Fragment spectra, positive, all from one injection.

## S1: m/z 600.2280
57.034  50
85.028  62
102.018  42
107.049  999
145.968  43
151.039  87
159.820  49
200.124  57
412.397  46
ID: [M+NH4]+ of C27H34O14; a weak lead is naringin dihydrochalcone, CC1OC(OC2C(Oc3cc(O)c(C(=O)CCc4ccc(O)cc4)c(O)c3)OC(CO)C(O)C2O)C(O)C(O)C1O or something close to it.
Chance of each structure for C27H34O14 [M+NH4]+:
48% naringin dihydrochalcone, CC1OC(OC2C(Oc3cc(O)c(C(=O)CCc4ccc(O)cc4)c(O)c3)OC(CO)C(O)C2O)C(O)C(O)C1O
9% CC1OC(OC2C(Oc3cc(O)c(C(=O)CCc4ccccc4O)c(O)c3)OC(CO)C(O)C2O)C(O)C(O)C1O
43% none of these

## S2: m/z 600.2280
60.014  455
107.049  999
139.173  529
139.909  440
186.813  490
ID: Tentative composition C27H38NO14+. Much of the strong signal is not assigned to this ion.

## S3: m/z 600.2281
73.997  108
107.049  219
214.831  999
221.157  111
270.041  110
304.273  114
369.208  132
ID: Tentative composition C27H38NO14+. This scan alone may not settle the call. Much of the strong signal is not assigned to this ion.

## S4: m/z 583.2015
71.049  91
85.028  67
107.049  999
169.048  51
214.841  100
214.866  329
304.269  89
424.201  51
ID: Likely naringin dihydrochalcone, CC1OC(OC2C(Oc3cc(O)c(C(=O)CCc4ccc(O)cc4)c(O)c3)OC(CO)C(O)C2O)C(O)C(O)C1O or a close isomer (C27H34O14, [M+H]+). Likely class: Flavonoids.
Chance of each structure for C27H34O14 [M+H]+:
49% naringin dihydrochalcone, CC1OC(OC2C(Oc3cc(O)c(C(=O)CCc4ccc(O)cc4)c(O)c3)OC(CO)C(O)C2O)C(O)C(O)C1O
19% CC1OC(OCC2OC(Oc3cc(O)c(C(=O)CCc4ccc(O)cc4)c(O)c3)C(O)C(O)C2O)C(O)C(O)C1O
32% none of these

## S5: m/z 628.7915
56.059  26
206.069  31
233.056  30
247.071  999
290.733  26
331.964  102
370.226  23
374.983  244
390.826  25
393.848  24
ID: The ion is C14H7BrKO17S2+. Much of the strong signal is not assigned to this ion.

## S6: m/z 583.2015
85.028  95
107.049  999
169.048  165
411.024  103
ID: [M+H]+ of C27H34O14; a weak lead is naringin dihydrochalcone, CC1OC(OC2C(Oc3cc(O)c(C(=O)CCc4ccc(O)cc4)c(O)c3)OC(CO)C(O)C2O)C(O)C(O)C1O or something close to it.
Chance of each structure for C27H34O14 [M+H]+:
58% naringin dihydrochalcone, CC1OC(OC2C(Oc3cc(O)c(C(=O)CCc4ccc(O)cc4)c(O)c3)OC(CO)C(O)C2O)C(O)C(O)C1O
7% CC1OC(Oc2cc(OC3OC(CO)C(O)C(O)C3O)cc(O)c2C(=O)CCc2ccc(O)cc2)C(O)C(O)C1O
3% CC1OC(OCC2OC(Oc3cc(O)c(C(=O)CCc4ccc(O)cc4)c(O)c3)C(O)C(O)C2O)C(O)C(O)C1O
32% none of these

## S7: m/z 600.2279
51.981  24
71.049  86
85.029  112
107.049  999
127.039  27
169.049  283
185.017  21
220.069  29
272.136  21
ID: Likely naringin dihydrochalcone, CC1OC(OC2C(Oc3cc(O)c(C(=O)CCc4ccc(O)cc4)c(O)c3)OC(CO)C(O)C2O)C(O)C(O)C1O or a close isomer (C27H34O14, [M+NH4]+). Likely class: Flavonoids.
Chance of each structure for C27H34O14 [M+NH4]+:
77% naringin dihydrochalcone, CC1OC(OC2C(Oc3cc(O)c(C(=O)CCc4ccc(O)cc4)c(O)c3)OC(CO)C(O)C2O)C(O)C(O)C1O
7% CC1OC(OCC2OC(Oc3cc(O)c(C(=O)CCc4ccc(O)cc4)c(O)c3)C(O)C(O)C2O)C(O)C(O)C1O
16% none of these

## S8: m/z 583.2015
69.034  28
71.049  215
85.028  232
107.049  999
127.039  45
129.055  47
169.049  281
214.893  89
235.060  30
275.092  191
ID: [M+H]+ of C27H34O14; a weak lead is naringin dihydrochalcone, CC1OC(OC2C(Oc3cc(O)c(C(=O)CCc4ccc(O)cc4)c(O)c3)OC(CO)C(O)C2O)C(O)C(O)C1O or something close to it. Likely class: Flavonoids.
Chance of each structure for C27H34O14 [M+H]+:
51% naringin dihydrochalcone, CC1OC(OC2C(Oc3cc(O)c(C(=O)CCc4ccc(O)cc4)c(O)c3)OC(CO)C(O)C2O)C(O)C(O)C1O
19% CC1OC(OCC2OC(Oc3cc(O)c(C(=O)CCc4ccc(O)cc4)c(O)c3)C(O)C(O)C2O)C(O)C(O)C1O
30% none of these

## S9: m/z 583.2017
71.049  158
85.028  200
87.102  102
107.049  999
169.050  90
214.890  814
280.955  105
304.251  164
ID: [M+H]+ of C27H34O14; a weak lead is naringin dihydrochalcone, CC1OC(OC2C(Oc3cc(O)c(C(=O)CCc4ccc(O)cc4)c(O)c3)OC(CO)C(O)C2O)C(O)C(O)C1O or something close to it.
Chance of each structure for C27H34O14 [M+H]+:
55% naringin dihydrochalcone, CC1OC(OC2C(Oc3cc(O)c(C(=O)CCc4ccc(O)cc4)c(O)c3)OC(CO)C(O)C2O)C(O)C(O)C1O
4% COc1c(O)ccc(OC2OC(C)C(O)C(O)C2O)c1C(=O)OCc1ccccc1OC1OC(C)C(O)C(O)C1O
4% CC1OC(Oc2cc(OC3OC(CO)C(O)C(O)C3O)cc(O)c2C(=O)CCc2ccc(O)cc2)C(O)C(O)C1O
3% CC1OC(OCC2OC(Oc3cc(O)c(C(=O)CCc4ccc(O)cc4)c(O)c3)C(O)C(O)C2O)C(O)C(O)C1O
34% none of these

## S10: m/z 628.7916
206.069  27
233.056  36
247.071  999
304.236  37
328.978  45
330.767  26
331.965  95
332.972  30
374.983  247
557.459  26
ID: The ion is C14H7BrKO17S2+. Much of the strong signal is not assigned to this ion.

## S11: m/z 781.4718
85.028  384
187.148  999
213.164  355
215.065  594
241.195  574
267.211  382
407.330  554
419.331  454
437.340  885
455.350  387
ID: Likely Saikosaponin A, CC1OC(OC2CCC3(C)C(CCC4(C)C3C=CC35OCC6(CCC(C)(C)CC63)C(O)CC45C)C2(C)CO)C(O)C(OC2OC(CO)C(O)C(O)C2O)C1O or a close isomer (C42H68O13, [M+H]+). Likely class: Prenol lipids.
Chance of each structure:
74% Saikosaponin A, CC1OC(OC2CCC3(C)C(CCC4(C)C3C=CC35OCC6(CCC(C)(C)CC63)C(O)CC45C)C2(C)CO)C(O)C(OC2OC(CO)C(O)C(O)C2O)C1O as [M+H]+
5% Bupleuroside XIII, CC1OC(OC2CCC3(C)C(CCC4(C)C3C(O)CC3C5=CC(C)(C)CCC5(CO)C(O)CC34C)C2(C)CO)C(O)C(OC2OC(CO)C(O)C(O)C2O)C1O as [M+H-H2O]+
4% Saikosaponin b2, CC1OC(OC2CCC3(C)C(CCC4(C)C3C=CC3=C5CC(C)(C)CCC5(CO)C(O)CC34C)C2(C)CO)C(O)C(OC2OC(CO)C(O)C(O)C2O)C1O as [M+H]+
3% CC1OC(OC2CC3(C)C(=C4CC(C)(C)CCC42CO)C=CC2C4(C)CCC(O)C(C)(CO)C4CCC23C)C(O)C(OC2OC(CO)C(O)C(O)C2O)C1O as [M+H]+
14% none of these

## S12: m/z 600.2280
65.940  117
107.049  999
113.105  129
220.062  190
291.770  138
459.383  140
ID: Tentative composition C27H38NO14+.
Chance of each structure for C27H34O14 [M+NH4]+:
16% naringin dihydrochalcone, CC1OC(OC2C(Oc3cc(O)c(C(=O)CCc4ccc(O)cc4)c(O)c3)OC(CO)C(O)C2O)C(O)C(O)C1O
84% none of these

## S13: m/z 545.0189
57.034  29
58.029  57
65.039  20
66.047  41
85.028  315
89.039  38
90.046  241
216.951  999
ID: The ion is C16H21N2O13S3+.

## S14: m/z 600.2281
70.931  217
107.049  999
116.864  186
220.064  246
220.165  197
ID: Tentative composition C27H38NO14+.
Chance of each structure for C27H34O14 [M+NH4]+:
20% naringin dihydrochalcone, CC1OC(OC2C(Oc3cc(O)c(C(=O)CCc4ccc(O)cc4)c(O)c3)OC(CO)C(O)C2O)C(O)C(O)C1O
80% none of these

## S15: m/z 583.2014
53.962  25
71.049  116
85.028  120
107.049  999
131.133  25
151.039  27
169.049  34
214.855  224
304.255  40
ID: [M+H]+ of C27H34O14; a weak lead is naringin dihydrochalcone, CC1OC(OC2C(Oc3cc(O)c(C(=O)CCc4ccc(O)cc4)c(O)c3)OC(CO)C(O)C2O)C(O)C(O)C1O or something close to it. Likely class: Flavonoids.
Chance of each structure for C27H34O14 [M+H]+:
51% naringin dihydrochalcone, CC1OC(OC2C(Oc3cc(O)c(C(=O)CCc4ccc(O)cc4)c(O)c3)OC(CO)C(O)C2O)C(O)C(O)C1O
19% CC1OC(OCC2OC(Oc3cc(O)c(C(=O)CCc4ccc(O)cc4)c(O)c3)C(O)C(O)C2O)C(O)C(O)C1O
30% none of these

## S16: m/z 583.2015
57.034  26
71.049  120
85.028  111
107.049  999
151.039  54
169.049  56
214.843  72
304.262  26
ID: [M+H]+ of C27H34O14; a weak lead is naringin dihydrochalcone, CC1OC(OC2C(Oc3cc(O)c(C(=O)CCc4ccc(O)cc4)c(O)c3)OC(CO)C(O)C2O)C(O)C(O)C1O or something close to it.
Chance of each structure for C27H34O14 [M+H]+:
51% naringin dihydrochalcone, CC1OC(OC2C(Oc3cc(O)c(C(=O)CCc4ccc(O)cc4)c(O)c3)OC(CO)C(O)C2O)C(O)C(O)C1O
19% CC1OC(OCC2OC(Oc3cc(O)c(C(=O)CCc4ccc(O)cc4)c(O)c3)C(O)C(O)C2O)C(O)C(O)C1O
30% none of these

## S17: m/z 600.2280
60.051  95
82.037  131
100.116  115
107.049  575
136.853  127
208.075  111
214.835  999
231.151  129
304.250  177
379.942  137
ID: Tentative composition C27H38NO14+. This scan alone may not settle the call. Much of the strong signal is not assigned to this ion.

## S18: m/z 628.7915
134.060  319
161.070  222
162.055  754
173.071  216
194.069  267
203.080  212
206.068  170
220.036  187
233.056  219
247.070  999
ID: The ion is C14H7BrKO17S2+. This scan alone may not settle the call. Much of the strong signal is not assigned to this ion.

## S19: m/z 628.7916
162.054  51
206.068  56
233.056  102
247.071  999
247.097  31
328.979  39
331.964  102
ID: The ion is C14H7BrKO17S2+. Much of the strong signal is not assigned to this ion.

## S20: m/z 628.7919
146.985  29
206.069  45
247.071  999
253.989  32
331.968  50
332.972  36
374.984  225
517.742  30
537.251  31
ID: The ion is C14H7BrKO17S2+. Much of the strong signal is not assigned to this ion.

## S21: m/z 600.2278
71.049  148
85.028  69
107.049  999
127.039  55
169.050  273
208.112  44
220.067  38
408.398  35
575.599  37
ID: Likely naringin dihydrochalcone, CC1OC(OC2C(Oc3cc(O)c(C(=O)CCc4ccc(O)cc4)c(O)c3)OC(CO)C(O)C2O)C(O)C(O)C1O or a close isomer (C27H34O14, [M+NH4]+).
Chance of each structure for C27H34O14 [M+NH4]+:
76% naringin dihydrochalcone, CC1OC(OC2C(Oc3cc(O)c(C(=O)CCc4ccc(O)cc4)c(O)c3)OC(CO)C(O)C2O)C(O)C(O)C1O
7% CC1OC(OCC2OC(Oc3cc(O)c(C(=O)CCc4ccc(O)cc4)c(O)c3)C(O)C(O)C2O)C(O)C(O)C1O
17% none of these

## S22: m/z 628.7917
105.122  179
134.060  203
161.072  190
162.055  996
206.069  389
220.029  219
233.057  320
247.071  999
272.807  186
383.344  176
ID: The ion is C14H7BrKO17S2+. This scan alone may not settle the call. Much of the strong signal is not assigned to this ion.

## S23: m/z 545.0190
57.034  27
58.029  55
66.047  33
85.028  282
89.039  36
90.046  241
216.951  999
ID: The ion is C16H21N2O13S3+.

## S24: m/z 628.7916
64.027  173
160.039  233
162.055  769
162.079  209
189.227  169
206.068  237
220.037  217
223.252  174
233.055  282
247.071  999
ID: The ion is C14H7BrKO17S2+. This scan alone may not settle the call. Much of the strong signal is not assigned to this ion.

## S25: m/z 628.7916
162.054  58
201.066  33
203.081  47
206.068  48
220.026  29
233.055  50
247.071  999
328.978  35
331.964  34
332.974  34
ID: The ion is C14H7BrKO17S2+. Much of the strong signal is not assigned to this ion.

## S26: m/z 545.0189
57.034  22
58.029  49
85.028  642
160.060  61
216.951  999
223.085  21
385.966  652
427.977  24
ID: The ion is C16H21N2O13S3+. Likely class: Purine nucleosides.

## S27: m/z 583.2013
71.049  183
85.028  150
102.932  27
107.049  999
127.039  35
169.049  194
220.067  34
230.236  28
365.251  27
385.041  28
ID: [M+H]+ of C27H34O14; a weak lead is naringin dihydrochalcone, CC1OC(OC2C(Oc3cc(O)c(C(=O)CCc4ccc(O)cc4)c(O)c3)OC(CO)C(O)C2O)C(O)C(O)C1O or something close to it. Likely class: Flavonoids.
Chance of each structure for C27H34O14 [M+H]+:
52% naringin dihydrochalcone, CC1OC(OC2C(Oc3cc(O)c(C(=O)CCc4ccc(O)cc4)c(O)c3)OC(CO)C(O)C2O)C(O)C(O)C1O
19% CC1OC(OCC2OC(Oc3cc(O)c(C(=O)CCc4ccc(O)cc4)c(O)c3)C(O)C(O)C2O)C(O)C(O)C1O
29% none of these

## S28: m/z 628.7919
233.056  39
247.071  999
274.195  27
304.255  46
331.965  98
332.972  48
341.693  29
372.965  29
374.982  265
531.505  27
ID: The ion is C14H7BrKO17S2+. Much of the strong signal is not assigned to this ion.

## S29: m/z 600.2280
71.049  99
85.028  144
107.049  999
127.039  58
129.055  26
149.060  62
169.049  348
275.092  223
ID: Likely naringin dihydrochalcone, CC1OC(OC2C(Oc3cc(O)c(C(=O)CCc4ccc(O)cc4)c(O)c3)OC(CO)C(O)C2O)C(O)C(O)C1O or a close isomer (C27H34O14, [M+NH4]+). Likely class: Flavonoids.
Chance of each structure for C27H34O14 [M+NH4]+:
76% naringin dihydrochalcone, CC1OC(OC2C(Oc3cc(O)c(C(=O)CCc4ccc(O)cc4)c(O)c3)OC(CO)C(O)C2O)C(O)C(O)C1O
7% CC1OC(OCC2OC(Oc3cc(O)c(C(=O)CCc4ccc(O)cc4)c(O)c3)C(O)C(O)C2O)C(O)C(O)C1O
17% none of these

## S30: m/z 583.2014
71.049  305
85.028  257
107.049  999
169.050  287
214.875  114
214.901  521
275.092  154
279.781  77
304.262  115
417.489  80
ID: Likely naringin dihydrochalcone, CC1OC(OC2C(Oc3cc(O)c(C(=O)CCc4ccc(O)cc4)c(O)c3)OC(CO)C(O)C2O)C(O)C(O)C1O or a close isomer (C27H34O14, [M+H]+). Likely class: Flavonoids.
Chance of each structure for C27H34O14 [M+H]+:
49% naringin dihydrochalcone, CC1OC(OC2C(Oc3cc(O)c(C(=O)CCc4ccc(O)cc4)c(O)c3)OC(CO)C(O)C2O)C(O)C(O)C1O
19% CC1OC(OCC2OC(Oc3cc(O)c(C(=O)CCc4ccc(O)cc4)c(O)c3)C(O)C(O)C2O)C(O)C(O)C1O
32% none of these

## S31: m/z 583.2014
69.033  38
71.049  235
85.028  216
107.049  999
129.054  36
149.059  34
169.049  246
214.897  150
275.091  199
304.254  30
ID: [M+H]+ of C27H34O14; a weak lead is naringin dihydrochalcone, CC1OC(OC2C(Oc3cc(O)c(C(=O)CCc4ccc(O)cc4)c(O)c3)OC(CO)C(O)C2O)C(O)C(O)C1O or something close to it. Likely class: Flavonoids.
Chance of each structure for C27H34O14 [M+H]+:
51% naringin dihydrochalcone, CC1OC(OC2C(Oc3cc(O)c(C(=O)CCc4ccc(O)cc4)c(O)c3)OC(CO)C(O)C2O)C(O)C(O)C1O
19% CC1OC(OCC2OC(Oc3cc(O)c(C(=O)CCc4ccc(O)cc4)c(O)c3)C(O)C(O)C2O)C(O)C(O)C1O
30% none of these

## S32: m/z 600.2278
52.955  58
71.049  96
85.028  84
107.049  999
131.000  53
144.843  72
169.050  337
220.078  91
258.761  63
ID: Likely naringin dihydrochalcone, CC1OC(OC2C(Oc3cc(O)c(C(=O)CCc4ccc(O)cc4)c(O)c3)OC(CO)C(O)C2O)C(O)C(O)C1O or a close isomer (C27H34O14, [M+NH4]+).
Chance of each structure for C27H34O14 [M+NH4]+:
75% naringin dihydrochalcone, CC1OC(OC2C(Oc3cc(O)c(C(=O)CCc4ccc(O)cc4)c(O)c3)OC(CO)C(O)C2O)C(O)C(O)C1O
7% CC1OC(OCC2OC(Oc3cc(O)c(C(=O)CCc4ccc(O)cc4)c(O)c3)C(O)C(O)C2O)C(O)C(O)C1O
18% none of these

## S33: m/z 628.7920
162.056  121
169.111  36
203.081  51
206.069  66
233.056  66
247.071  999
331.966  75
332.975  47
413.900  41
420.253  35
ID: The ion is C14H7BrKO17S2+. Much of the strong signal is not assigned to this ion.

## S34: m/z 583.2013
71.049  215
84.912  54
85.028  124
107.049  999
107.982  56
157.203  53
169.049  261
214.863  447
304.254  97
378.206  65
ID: Likely naringin dihydrochalcone, CC1OC(OC2C(Oc3cc(O)c(C(=O)CCc4ccc(O)cc4)c(O)c3)OC(CO)C(O)C2O)C(O)C(O)C1O or a close isomer (C27H34O14, [M+H]+). Likely class: Flavonoids.
Chance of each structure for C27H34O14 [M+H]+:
49% naringin dihydrochalcone, CC1OC(OC2C(Oc3cc(O)c(C(=O)CCc4ccc(O)cc4)c(O)c3)OC(CO)C(O)C2O)C(O)C(O)C1O
19% CC1OC(OCC2OC(Oc3cc(O)c(C(=O)CCc4ccc(O)cc4)c(O)c3)C(O)C(O)C2O)C(O)C(O)C1O
32% none of these
